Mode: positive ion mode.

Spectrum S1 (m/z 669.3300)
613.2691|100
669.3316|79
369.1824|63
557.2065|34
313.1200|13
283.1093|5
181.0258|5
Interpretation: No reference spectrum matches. Ranked ion formulas (unconfirmed): C41H46N2NaO5+, score 0.30. Neutral losses: C4H8 to 613.2691. Retention 24.7 min.

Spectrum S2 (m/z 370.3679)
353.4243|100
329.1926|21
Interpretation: Ion formula probably C23H48NO2+. A better scan would help confirm this. Much of the strong signal is not assigned to this ion. Retention 24.7 min.

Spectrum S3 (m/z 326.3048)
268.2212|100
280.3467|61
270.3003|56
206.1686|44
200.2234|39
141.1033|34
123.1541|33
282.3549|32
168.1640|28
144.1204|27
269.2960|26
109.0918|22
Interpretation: Ion formula C20H40NO2+; adduct and structure open. Much of the strong signal is not assigned to this ion. Retention 24.8 min.

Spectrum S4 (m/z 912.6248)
227.2004|100 [C14H27O2+]
171.1378|96 [C10H19O2+]
309.2785|11 [C20H37O2+]
Interpretation: Ion formula probably C46H90NO16+. (p = 0.57). Retention 24.8 min.

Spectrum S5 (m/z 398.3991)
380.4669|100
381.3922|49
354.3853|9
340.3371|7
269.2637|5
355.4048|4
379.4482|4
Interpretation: Ion formula probably C25H52NO2+. Much of the strong signal is not assigned to this ion. Retention 24.8 min.

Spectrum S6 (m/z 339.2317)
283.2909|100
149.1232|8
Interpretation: Ion formula C23H31O2+; adduct and structure open. A better scan would help confirm this. Much of the strong signal is not assigned to this ion. Retention 24.8 min.

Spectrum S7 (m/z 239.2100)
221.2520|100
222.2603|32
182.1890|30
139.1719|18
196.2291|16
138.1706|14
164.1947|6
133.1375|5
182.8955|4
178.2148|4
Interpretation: Ion formula C14H27N2O+; adduct and structure open. A better scan would help confirm this. Much of the strong signal is not assigned to this ion. Retention 24.9 min.

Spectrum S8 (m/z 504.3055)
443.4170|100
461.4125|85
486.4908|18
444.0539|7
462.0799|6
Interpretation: Ion formula C23H48NNaO7P+; adduct and structure open. A better scan would help confirm this. Much of the strong signal is not assigned to this ion. Retention 25.2 min.

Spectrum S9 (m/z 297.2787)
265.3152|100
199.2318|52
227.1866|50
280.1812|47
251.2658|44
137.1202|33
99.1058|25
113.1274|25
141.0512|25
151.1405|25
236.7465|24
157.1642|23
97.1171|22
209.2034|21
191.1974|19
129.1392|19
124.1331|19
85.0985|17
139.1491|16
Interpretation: Ion formula C19H37O2+; adduct and structure open. A better scan would help confirm this. Much of the strong signal is not assigned to this ion. Retention 25.2 min.

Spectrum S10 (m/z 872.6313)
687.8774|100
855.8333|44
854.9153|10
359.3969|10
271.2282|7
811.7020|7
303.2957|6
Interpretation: Ion formula probably C44H90NO15+. A better scan would help confirm this. Much of the strong signal is not assigned to this ion. Retention 25.2 min.

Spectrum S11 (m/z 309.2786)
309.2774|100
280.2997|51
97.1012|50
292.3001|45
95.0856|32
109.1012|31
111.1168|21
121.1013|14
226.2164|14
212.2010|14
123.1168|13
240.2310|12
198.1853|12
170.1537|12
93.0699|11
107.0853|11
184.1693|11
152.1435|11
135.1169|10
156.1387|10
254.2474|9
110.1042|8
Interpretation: Ion formula C20H37O2+; adduct and structure open. Retention 25.2 min.

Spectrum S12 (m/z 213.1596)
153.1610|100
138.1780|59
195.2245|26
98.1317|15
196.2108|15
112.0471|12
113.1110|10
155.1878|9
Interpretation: Ion formula C11H21N2O2+; adduct and structure open. A better scan would help confirm this. Much of the strong signal is not assigned to this ion. Retention 25.3 min.

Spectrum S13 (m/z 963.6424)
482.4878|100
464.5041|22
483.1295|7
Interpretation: Ion formula probably C46H97N2O14P2+. Another ion of the same compound would help confirm this. Retention 25.3 min.

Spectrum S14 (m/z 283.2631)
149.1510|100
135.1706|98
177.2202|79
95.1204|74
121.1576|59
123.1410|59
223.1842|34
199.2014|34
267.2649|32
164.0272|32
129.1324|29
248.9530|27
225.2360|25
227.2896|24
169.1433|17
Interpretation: Ion formula C18H35O2+; adduct and structure open. A better scan would help confirm this. Much of the strong signal is not assigned to this ion. Retention 25.4 min.

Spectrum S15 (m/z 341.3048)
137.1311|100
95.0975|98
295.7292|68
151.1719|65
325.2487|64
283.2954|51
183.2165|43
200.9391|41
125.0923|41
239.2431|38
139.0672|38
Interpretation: Ion formula C21H41O3+; adduct and structure open. A better scan would help confirm this. Much of the strong signal is not assigned to this ion. Retention 25.4 min.

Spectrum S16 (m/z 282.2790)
282.2791|100 [C18H36NO+ precursor]
247.2418|33 [C18H31+ (loss of H2O + NH3)]
265.2524|31 [C18H33O+ (loss of NH3)]
97.1012|15 [C7H13+ (loss of C11H23NO)]
135.1167|11 [C10H15+ (loss of C8H21NO)]
114.0913|11 [C6H12NO+ (loss of C12H24)]
149.1325|10 [C11H17+ (loss of C7H19NO)]
111.1168|10 [C8H15+ (loss of C10H21NO)]
95.0856|10 [C7H11+ (loss of C11H25NO)]
128.1069|9 [C7H14NO+ (loss of C11H22)]
109.1012|8 [C8H13+ (loss of C10H23NO)]
121.1012|7 [C9H13+ (loss of C9H23NO)]
163.1479|7
100.0757|6 [C5H10NO+ (loss of C13H26)]
142.1225|6 [C8H16NO+ (loss of C10H20)]
111.0805|5 [C7H11O+ (loss of C11H25N)]
156.1382|5 [C9H18NO+ (loss of C9H18)]
123.1168|5 [C9H15+ (loss of C9H21NO)]
125.0960|5 [C8H13O+ (loss of C10H23N)]
177.1636|4
139.1116|4 [C9H15O+ (loss of C9H21N)]
170.1538|4 [C10H20NO+ (loss of C8H16)]
Interpretation: A weak lead: FA 18:1 amide, C18H35NO, [M+H]+. (p = 0.61). Retention 25.5 min.

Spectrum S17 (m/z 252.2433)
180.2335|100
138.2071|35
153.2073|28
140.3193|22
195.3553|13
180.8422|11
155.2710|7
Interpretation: Ion formula C15H30N3+; adduct and structure open. A better scan would help confirm this. Much of the strong signal is not assigned to this ion. Retention 25.5 min.

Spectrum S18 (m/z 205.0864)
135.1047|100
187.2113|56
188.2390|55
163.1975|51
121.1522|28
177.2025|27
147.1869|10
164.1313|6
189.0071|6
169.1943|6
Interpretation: Ion formula probably C12H13O3+. A better scan would help confirm this. Much of the strong signal is not assigned to this ion. Retention 25.6 min.

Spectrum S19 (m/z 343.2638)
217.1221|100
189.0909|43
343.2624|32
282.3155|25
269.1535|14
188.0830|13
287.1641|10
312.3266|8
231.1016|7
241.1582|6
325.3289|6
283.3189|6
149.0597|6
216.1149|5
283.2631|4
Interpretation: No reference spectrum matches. Ranked ion formulas (unconfirmed): C23H35O2+, score 0.28. Retention 25.7 min.

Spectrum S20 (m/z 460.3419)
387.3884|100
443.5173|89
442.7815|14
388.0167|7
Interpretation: Ion formula C28H46NO4+; adduct and structure open. A better scan would help confirm this. Much of the strong signal is not assigned to this ion. Retention 25.8 min.

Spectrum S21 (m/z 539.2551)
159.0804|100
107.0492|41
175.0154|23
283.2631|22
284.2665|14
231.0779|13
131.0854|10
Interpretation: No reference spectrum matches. Ranked ion formulas (unconfirmed): C31H40O6P+, score 0.16. Small ions: 131.0854 C10H11+, 107.0492 C7H7O+. Retention 25.9 min.

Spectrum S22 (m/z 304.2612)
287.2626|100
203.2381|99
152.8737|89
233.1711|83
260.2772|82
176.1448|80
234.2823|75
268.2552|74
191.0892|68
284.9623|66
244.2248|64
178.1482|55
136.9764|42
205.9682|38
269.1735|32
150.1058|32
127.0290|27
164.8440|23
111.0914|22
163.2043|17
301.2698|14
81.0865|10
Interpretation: Ion formula C18H35NNaO+; adduct and structure open. Another ion of the same compound would help confirm this. Retention 26.0 min.

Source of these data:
Organism: Homo sapiens
MS platform: LTQ Orbitrap Velos
Preparation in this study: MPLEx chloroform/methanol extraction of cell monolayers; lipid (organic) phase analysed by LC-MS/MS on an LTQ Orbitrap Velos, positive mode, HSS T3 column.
Time: 48 h
Method: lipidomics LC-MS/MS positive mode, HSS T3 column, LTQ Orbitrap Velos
Treatment: icMERS-CoV infection
Material: primary human airway epithelial cells
Title: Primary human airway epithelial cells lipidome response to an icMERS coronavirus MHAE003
